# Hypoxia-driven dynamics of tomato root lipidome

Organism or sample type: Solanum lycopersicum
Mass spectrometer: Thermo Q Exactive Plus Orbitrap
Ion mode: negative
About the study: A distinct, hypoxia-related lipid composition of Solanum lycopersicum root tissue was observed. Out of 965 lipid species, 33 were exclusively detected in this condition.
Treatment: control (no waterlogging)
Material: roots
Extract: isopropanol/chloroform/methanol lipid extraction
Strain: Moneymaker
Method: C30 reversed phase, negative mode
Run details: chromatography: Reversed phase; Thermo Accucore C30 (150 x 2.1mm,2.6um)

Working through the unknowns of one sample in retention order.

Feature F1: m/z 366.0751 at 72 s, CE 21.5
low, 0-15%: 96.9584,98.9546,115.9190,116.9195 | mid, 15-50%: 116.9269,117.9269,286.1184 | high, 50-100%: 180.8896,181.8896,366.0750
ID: Reads as inorganic or metal-containing ion.

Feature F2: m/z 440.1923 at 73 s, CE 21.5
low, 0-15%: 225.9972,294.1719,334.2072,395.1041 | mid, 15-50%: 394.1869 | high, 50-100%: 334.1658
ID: Ion formula probably C21H30NO9-. A better scan would help confirm this.
Peak formulas, by exact mass: m/z 334.1658 C18H24NO5-; m/z 394.1869 C20H28NO7- (loss of CH2O2)

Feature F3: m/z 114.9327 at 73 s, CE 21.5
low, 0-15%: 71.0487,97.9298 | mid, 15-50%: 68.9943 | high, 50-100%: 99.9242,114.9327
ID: Reads as inorganic or metal-containing ion. A better scan would help confirm this.
